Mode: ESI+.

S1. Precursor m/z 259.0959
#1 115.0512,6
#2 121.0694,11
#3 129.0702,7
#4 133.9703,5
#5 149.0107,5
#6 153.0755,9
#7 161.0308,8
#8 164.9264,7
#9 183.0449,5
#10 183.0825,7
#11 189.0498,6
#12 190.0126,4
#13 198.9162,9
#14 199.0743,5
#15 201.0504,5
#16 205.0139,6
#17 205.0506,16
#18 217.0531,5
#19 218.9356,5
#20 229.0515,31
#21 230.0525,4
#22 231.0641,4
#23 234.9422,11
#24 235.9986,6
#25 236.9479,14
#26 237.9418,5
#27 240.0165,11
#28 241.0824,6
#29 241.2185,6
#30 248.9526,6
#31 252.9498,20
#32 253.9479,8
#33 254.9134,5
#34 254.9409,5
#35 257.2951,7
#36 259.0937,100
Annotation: Best ion formula, uncertain: C15H15O4+. Elutes at 8.1 min.

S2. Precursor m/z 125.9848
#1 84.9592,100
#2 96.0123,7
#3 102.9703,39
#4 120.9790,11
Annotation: Probably not a sample metabolite as such: calcium adduct ion, CaC3H4NO2+. Elutes at 8.2 min.

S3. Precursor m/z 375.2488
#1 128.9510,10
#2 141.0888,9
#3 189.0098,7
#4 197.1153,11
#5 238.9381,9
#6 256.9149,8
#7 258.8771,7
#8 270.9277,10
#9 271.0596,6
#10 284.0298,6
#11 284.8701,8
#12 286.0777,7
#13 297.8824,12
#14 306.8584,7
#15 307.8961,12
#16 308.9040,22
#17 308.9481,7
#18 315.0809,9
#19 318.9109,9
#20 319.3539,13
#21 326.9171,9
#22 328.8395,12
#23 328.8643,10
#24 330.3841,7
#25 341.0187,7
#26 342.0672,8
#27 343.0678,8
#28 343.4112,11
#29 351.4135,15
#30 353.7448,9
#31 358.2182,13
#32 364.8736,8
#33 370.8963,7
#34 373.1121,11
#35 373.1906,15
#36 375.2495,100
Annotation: Ion formula C21H36NaO4+; adduct and structure open. This ion alone may not settle the call. Elutes at 8.3 min.

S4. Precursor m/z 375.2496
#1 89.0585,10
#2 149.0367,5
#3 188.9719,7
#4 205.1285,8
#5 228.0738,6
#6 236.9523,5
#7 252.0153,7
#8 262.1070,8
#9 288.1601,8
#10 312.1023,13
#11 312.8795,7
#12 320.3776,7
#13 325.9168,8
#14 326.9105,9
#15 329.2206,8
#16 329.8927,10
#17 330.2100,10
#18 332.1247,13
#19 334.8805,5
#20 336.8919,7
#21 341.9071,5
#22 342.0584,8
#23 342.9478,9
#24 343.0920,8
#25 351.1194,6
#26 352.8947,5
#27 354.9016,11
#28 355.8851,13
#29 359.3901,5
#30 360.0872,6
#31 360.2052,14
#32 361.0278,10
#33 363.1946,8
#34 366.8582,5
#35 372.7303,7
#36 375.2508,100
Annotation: Ion formula C21H36NaO4+; adduct and structure open. This ion alone may not settle the call. Elutes at 8.3 min.

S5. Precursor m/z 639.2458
#1 415.2159,3
#2 436.2164,4
#3 448.1846,4
#4 451.2115,4
#5 451.8221,3
#6 452.2054,4
#7 465.1450,5 = C33H21O3+
#8 465.1966,19
#9 479.2029,10
#10 480.2103,7
#11 489.1929,6 = C23H29N4O8+
#12 501.1892,3
#13 504.4290,4
#14 507.2391,4 = C31H31N4O3+
#15 511.6721,3
#16 517.1838,4
#17 517.2169,6
#18 518.2208,5 = C29H32N3O6+
#19 519.2002,3
#20 535.2285,7
#21 535.8140,3
#22 537.2064,3 = C31H29N4O5+
#23 551.2286,5 = C32H31N4O5+
#24 552.2390,30
#25 561.2127,4 = C33H29N4O5+
#26 579.2197,15 = C33H31N4O6+
#27 580.2294,8
#28 581.2432,6
#29 592.0330,3
#30 600.2894,3
#31 607.1533,4
#32 612.2469,3
#33 618.0291,3
#34 621.2307,9 = C35H33N4O7+
#35 622.2582,4
#36 639.2400,100 = C35H35N4O8+ precursor
Annotation: C35H35N4O8+; most likely C35H34N4O8 as [M+H]+. No structure assigned. Likely class: Tetrapyrroles and derivatives. A better scan would help confirm this. Elutes at 8.5 min.

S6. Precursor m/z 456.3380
#1 111.1127,1
#2 182.0054,2
#3 207.1745,2
#4 299.9007,1
#5 307.2085,1
#6 310.8613,2
#7 331.8769,1
#8 338.7474,1
#9 344.0909,1
#10 346.8930,1
#11 352.8729,1
#12 363.3637,1
#13 368.2113,3
#14 369.2039,1
#15 371.8652,1
#16 377.8768,1
#17 384.2526,2
#18 390.8585,1
#19 409.7165,1
#20 410.3723,1
#21 410.9642,1
#22 412.2108,1
#23 412.2745,21 = C28H34N3+
#24 412.3607,1
#25 412.8410,1
#26 413.2789,4
#27 414.2798,1
#28 415.2065,2
#29 416.4803,2
#30 423.3843,1
#31 426.2985,1
#32 427.2898,2
#33 428.3070,2
#34 453.2714,1
#35 454.8000,1
#36 456.3351,100 = C31H42N3+ precursor
Annotation: [M]+ of C31H42N3, probably ethyl violet, CCN(CC)c1ccc(C(=C2C=CC(=[N+](CC)CC)C=C2)c2ccc(N(CC)CC)cc2)cc1. Elutes at 8.5 min.
Possible structures for C31H42N3 [M]+ (probability): ethyl violet, CCN(CC)c1ccc(C(=C2C=CC(=[N+](CC)CC)C=C2)c2ccc(N(CC)CC)cc2)cc1 (83%); something else (17%)

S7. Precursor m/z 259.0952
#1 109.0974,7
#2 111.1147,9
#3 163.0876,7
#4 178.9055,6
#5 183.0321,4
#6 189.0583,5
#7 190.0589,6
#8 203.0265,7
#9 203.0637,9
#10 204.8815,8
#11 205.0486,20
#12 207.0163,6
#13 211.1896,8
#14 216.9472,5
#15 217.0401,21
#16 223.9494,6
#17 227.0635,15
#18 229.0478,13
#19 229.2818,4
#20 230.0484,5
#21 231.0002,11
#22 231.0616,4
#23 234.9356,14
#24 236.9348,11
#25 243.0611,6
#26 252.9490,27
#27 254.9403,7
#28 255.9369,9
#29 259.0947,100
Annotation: Ion formula C15H15O4+; adduct and structure open. A better scan would help confirm this. Elutes at 8.6 min.

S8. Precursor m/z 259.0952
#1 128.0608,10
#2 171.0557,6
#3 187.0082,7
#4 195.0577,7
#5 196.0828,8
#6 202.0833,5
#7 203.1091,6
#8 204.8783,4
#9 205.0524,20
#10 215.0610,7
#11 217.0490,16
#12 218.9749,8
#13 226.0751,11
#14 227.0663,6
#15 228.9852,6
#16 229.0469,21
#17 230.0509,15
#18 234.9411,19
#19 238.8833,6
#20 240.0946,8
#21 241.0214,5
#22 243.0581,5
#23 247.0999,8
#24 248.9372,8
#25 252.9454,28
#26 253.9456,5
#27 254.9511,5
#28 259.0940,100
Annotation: Best ion formula, uncertain: C15H15O4+. Elutes at 8.6 min.

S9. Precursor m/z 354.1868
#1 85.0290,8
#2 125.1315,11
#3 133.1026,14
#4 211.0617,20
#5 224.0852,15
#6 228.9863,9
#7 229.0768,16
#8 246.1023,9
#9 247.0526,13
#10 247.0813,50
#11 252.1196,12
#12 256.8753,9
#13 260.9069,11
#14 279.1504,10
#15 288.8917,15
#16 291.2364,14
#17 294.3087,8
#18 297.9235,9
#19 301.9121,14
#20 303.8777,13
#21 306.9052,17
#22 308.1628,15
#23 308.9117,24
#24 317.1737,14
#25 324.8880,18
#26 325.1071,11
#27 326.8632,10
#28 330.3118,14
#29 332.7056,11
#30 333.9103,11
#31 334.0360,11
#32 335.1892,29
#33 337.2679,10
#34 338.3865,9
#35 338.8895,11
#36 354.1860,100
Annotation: By mass alone: 125.1315 C9H17+, 85.0290 C4H5O2+. Elutes at 8.7 min.

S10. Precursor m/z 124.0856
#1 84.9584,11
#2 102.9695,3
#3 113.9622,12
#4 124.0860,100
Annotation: C6H10N3+; most likely C6H9N3 as [M+H]+. No structure assigned. Elutes at 8.7 min.

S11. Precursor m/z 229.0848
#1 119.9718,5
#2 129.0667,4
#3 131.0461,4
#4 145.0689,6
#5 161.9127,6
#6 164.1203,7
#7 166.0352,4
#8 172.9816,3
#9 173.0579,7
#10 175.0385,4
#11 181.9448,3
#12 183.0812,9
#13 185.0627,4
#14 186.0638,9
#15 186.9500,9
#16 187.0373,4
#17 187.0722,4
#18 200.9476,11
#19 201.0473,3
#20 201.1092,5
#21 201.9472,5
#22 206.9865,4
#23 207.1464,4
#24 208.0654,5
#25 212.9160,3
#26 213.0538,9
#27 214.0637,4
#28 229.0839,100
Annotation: Best ion formula, uncertain: C14H13O3+. Elutes at 8.7 min.

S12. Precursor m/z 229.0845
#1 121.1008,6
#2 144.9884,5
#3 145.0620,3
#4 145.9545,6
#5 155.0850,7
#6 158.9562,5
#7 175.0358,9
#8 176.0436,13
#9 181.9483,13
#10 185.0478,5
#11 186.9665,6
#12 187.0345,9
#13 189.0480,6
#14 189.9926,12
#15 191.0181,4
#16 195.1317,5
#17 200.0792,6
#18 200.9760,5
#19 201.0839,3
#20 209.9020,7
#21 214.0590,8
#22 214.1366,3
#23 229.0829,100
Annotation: Ion formula C14H13O3+; adduct and structure open. A better scan would help confirm this. Elutes at 8.7 min.

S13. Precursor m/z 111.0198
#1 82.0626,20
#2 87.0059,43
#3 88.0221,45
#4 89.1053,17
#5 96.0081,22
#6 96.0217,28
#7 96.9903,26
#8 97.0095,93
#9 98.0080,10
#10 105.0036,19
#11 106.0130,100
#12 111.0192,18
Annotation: By mass alone: 96.0081 C4H2NO2+. Elutes at 8.7 min.

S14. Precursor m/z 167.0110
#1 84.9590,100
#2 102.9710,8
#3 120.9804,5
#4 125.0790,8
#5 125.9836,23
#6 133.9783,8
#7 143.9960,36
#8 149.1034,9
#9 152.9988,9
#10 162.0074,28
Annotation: Probably not a sample metabolite as such: calcium adduct ion, CaC5H7N2O2+. Elutes at 8.8 min.

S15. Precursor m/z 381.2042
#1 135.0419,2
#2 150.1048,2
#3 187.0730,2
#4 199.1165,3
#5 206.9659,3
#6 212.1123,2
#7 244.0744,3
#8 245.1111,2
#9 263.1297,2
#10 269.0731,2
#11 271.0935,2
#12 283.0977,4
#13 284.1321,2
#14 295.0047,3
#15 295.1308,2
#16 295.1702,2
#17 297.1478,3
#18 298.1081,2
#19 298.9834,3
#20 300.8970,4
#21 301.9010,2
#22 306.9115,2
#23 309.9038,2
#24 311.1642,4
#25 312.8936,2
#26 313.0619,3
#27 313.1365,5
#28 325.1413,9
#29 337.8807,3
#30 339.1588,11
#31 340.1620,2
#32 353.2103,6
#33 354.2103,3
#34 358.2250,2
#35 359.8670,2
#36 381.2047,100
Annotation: Tentatively Clausarin, C=CC(C)(C)c1cc2c(O)c3c(c(C(C)(C)C=C)c2oc1=O)OC(C)(C)C=C3 or a related isomer (C24H28O4, [M+H]+). Elutes at 8.9 min.

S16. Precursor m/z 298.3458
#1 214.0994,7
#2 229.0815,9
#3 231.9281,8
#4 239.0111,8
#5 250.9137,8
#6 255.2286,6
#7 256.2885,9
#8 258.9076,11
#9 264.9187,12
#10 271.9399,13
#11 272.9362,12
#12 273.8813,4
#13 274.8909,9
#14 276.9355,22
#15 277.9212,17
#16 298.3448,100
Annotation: Best ion formula, uncertain: C20H44N+. Elutes at 9.0 min.

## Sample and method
Source: Citrus sinensis
Acquired on: maXis 4G
Preparation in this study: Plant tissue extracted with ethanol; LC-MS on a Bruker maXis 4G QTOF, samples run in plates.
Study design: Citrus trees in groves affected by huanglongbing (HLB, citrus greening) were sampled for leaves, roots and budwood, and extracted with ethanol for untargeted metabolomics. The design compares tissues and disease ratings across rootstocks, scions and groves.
Health: Survivor
Strain: Parson Brown
Material: Roots
Hlb disease rating: 2.5
Genotype: rootstock: Sour Orange
Study: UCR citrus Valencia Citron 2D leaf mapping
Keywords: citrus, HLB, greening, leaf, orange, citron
